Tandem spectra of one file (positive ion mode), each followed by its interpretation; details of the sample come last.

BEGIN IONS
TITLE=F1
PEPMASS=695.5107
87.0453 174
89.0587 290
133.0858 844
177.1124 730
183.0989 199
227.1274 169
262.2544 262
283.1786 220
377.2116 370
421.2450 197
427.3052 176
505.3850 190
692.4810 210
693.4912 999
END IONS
Fragments with one fitting formula: 89.0587 C4H9O2+. Possible markers: 89.0587 (polyethylene glycol unit). No formula scored well. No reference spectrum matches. Observed at 8.6 min.

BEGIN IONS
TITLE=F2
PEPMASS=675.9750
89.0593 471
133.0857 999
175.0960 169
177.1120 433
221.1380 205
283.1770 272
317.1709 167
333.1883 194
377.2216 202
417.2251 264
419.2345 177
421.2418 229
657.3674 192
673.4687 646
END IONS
Fragments with one fitting formula: 89.0593 C4H9O2+. Possible markers: 89.0593 (polyethylene glycol unit). No formula scored well. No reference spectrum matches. Observed at 8.6 min.

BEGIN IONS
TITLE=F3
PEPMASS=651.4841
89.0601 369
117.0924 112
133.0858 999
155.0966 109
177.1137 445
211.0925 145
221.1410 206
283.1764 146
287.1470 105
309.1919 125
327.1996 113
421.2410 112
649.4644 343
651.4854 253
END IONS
Fragments with one fitting formula: 89.0601 C4H9O2+. Possible markers: 89.0601 (polyethylene glycol unit). No formula scored well. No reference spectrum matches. Observed at 8.6 min.

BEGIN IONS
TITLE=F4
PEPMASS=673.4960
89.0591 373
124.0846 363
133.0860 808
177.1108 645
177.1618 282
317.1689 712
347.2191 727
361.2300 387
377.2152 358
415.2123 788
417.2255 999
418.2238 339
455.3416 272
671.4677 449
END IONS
Fragments with one fitting formula: 89.0591 C4H9O2+. Possible markers: 89.0591 (polyethylene glycol unit). No formula scored well. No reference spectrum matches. Observed at 8.7 min.

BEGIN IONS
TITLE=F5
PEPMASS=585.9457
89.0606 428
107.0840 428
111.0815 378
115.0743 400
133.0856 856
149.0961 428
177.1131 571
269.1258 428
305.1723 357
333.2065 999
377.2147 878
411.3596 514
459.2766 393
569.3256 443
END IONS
Fragments with one fitting formula: 111.0815 C7H11O+, 89.0606 C4H9O2+. Possible markers: 89.0606 (polyethylene glycol unit). No formula scored well. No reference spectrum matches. Observed at 8.7 min.

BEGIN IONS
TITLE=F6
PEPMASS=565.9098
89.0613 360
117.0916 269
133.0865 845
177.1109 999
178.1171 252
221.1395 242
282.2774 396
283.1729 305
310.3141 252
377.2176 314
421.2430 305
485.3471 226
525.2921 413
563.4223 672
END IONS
Fragments with one fitting formula: 117.0916 C6H13O2+. No formula scored well. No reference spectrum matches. Observed at 8.7 min.

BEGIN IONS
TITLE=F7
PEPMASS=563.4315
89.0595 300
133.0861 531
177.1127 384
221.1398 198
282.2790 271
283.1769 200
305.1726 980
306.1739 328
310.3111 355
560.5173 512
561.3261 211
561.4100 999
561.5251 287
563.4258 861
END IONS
Fragments with one fitting formula: 89.0595 C4H9O2+. Possible markers: 89.0595 (polyethylene glycol unit). No formula scored well. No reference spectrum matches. Observed at 8.7 min.

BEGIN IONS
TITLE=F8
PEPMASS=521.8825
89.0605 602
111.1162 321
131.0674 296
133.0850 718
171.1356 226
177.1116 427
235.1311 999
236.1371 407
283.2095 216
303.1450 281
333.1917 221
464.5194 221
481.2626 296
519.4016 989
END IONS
Fragments with one fitting formula: 111.1162 C8H15+, 89.0605 C4H9O2+. Possible markers: 89.0605 (polyethylene glycol unit). No formula scored well. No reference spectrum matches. Observed at 8.8 min.

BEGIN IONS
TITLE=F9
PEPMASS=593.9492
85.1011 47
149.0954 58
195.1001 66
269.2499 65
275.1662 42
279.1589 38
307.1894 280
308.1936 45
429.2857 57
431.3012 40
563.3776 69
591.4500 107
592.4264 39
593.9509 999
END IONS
Fragments with one fitting formula: 85.1011 C6H13+. No formula scored well. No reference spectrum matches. Observed at 8.8 min.

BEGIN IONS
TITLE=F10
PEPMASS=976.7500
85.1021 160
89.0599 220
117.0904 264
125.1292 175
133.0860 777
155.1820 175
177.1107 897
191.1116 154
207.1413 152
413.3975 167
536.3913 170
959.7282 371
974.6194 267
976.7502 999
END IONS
Losses from the precursor: NH3 to 959.7282. Fragments with one fitting formula: 89.0599 C4H9O2+, 85.1021 C6H13+. Possible markers: 89.0599 (polyethylene glycol unit). No formula scored well. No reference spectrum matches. Observed at 8.8 min.

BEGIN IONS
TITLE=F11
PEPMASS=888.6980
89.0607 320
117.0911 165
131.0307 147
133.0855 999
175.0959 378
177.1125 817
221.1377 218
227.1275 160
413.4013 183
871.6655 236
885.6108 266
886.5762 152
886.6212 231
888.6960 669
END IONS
Fragments with one fitting formula: 89.0607 C4H9O2+. Possible markers: 89.0607 (polyethylene glycol unit). No formula scored well. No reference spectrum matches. Observed at 8.8 min.

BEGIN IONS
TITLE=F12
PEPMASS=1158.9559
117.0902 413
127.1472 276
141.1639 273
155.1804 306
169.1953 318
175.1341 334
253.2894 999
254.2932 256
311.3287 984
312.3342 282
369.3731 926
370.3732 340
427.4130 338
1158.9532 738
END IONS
Tentative composition C63H132NO16+. Observed at 8.8 min.
Candidates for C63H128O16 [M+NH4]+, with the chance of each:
  CCCCCCCCCCCCCCCCCCOC(C)COC(C)COC(C)COC(C)COC(C)COC(C)COC(C)COC(C)COC(C)COC(C)COC(C)COC(C)COC(C)COC(C)COC(C)CO: 12%
  CCCCCCCCCCCCCCCCCCOCC(C)OCC(C)OCC(C)OCC(C)OCC(C)OCC(C)OCC(C)OCC(C)OCC(C)OCC(C)OCC(C)OCC(C)OCC(C)OCC(C)OCC(C)O (in silico): 11%
  not listed: 77%
Peaks:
  117.0902: C6H13O2+
  127.1472: C9H19+
  141.1639: C10H21+
  155.1804: C11H23+
  169.1953: C12H25+
  253.2894: C18H37+
  369.3731: C24H49O2+
  427.4130: C27H55O3+
  1158.9532: precursor

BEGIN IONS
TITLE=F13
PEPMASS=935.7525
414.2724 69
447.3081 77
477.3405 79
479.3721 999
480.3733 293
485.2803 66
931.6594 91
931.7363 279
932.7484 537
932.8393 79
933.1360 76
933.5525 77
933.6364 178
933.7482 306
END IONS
Tentative composition C54H104NaO10+. This ion alone may not settle the call. Observed at 8.8 min.

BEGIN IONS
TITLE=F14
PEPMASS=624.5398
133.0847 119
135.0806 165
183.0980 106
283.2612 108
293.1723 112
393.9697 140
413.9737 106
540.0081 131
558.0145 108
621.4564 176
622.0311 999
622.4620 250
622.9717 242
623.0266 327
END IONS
Tentative composition C34H74NO8+. The call may need more than this one scan. Some main peaks are unassigned, so the spectrum may be mixed. Observed at 8.9 min.

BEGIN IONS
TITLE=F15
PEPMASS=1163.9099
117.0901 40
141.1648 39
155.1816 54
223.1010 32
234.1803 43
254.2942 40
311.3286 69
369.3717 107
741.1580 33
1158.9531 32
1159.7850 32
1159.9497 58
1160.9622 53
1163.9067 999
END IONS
Fragments with one fitting formula: 141.1648 C10H21+. No formula scored well. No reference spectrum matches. Observed at 9.0 min.

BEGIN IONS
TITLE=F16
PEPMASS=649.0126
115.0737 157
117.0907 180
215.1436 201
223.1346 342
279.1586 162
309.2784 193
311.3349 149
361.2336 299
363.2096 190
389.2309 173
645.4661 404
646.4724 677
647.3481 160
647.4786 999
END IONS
No formula scored well. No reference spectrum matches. Observed at 9.0 min.

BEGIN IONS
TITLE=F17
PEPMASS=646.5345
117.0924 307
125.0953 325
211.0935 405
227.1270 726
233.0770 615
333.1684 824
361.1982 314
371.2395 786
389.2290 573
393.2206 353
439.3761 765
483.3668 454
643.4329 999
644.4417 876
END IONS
No formula scored well. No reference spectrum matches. Observed at 9.1 min.

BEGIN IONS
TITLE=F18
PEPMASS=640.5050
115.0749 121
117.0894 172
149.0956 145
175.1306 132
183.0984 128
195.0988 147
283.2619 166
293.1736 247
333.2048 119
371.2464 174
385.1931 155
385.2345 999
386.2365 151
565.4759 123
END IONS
Losses from the precursor: C2H5NO2 to 565.4759. No formula scored well. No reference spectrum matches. Observed at 9.2 min.

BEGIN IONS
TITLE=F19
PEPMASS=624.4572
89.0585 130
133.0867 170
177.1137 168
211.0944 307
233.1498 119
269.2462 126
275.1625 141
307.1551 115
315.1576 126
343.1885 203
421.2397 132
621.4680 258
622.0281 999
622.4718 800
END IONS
No formula scored well. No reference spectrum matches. Observed at 9.2 min.

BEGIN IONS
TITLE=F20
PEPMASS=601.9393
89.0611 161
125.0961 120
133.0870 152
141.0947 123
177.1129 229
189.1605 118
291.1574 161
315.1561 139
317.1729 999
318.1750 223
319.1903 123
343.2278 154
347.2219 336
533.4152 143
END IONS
No formula scored well. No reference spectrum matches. Observed at 9.2 min.

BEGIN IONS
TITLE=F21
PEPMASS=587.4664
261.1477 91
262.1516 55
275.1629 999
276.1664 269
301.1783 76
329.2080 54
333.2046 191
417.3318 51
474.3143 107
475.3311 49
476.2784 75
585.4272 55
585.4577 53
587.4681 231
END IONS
Tentative composition C37H63O5+. Observed at 9.5 min.
Peaks:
  261.1477: C16H21O3+
  275.1629: C17H23O3+
  301.1783: C19H25O3+
  333.2046: C20H29O4+
  587.4681: precursor

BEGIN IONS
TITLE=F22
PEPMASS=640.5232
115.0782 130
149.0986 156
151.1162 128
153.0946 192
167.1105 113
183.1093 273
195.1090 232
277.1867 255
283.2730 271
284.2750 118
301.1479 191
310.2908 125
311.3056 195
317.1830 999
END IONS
No formula scored well. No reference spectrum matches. Observed at 9.7 min.

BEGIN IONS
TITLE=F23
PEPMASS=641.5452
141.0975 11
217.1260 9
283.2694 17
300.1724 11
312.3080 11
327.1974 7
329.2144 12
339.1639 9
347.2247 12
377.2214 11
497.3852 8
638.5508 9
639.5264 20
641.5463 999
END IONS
Tentative composition C40H74NaO4+. This ion alone may not settle the call. Observed at 9.8 min.

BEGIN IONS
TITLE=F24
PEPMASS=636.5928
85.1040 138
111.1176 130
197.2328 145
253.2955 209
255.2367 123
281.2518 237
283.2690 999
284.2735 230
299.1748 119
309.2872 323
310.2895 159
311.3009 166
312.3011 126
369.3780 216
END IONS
Tentative composition C40H78NO4+. This scan alone may not settle the call. Some main peaks are unassigned, so the spectrum may be mixed. Observed at 9.8 min.

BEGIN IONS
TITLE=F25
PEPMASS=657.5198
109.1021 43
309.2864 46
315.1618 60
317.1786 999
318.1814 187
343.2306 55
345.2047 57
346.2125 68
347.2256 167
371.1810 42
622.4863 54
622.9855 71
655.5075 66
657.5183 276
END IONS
Ranked ion formulas (unconfirmed): C40H69N2O5+ (77% of fragment height). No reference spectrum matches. Observed at 9.9 min.

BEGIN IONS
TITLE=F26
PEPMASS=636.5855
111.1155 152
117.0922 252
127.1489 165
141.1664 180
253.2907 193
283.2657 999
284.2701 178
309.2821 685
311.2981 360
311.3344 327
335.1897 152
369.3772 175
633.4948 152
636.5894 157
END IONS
Fragments with one fitting formula: 127.1489 C9H19+. No formula scored well. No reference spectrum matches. Observed at 9.9 min.

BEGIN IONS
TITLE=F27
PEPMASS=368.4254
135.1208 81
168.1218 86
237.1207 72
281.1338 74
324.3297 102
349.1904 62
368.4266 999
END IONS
Tentative composition C25H54N+. Observed at 9.9 min.

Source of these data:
Species: Homo sapiens
Acquired on: maXis
Sample: time: clinic visit; side: Left; material: hand skin swab; treatment: immunosuppressant therapy after organ transplant; method: reverse phase C18, ESI positive, maXis Impact HD; extract: methanol 100%; clinical group: transplant recipients, chronic illness
Dataset: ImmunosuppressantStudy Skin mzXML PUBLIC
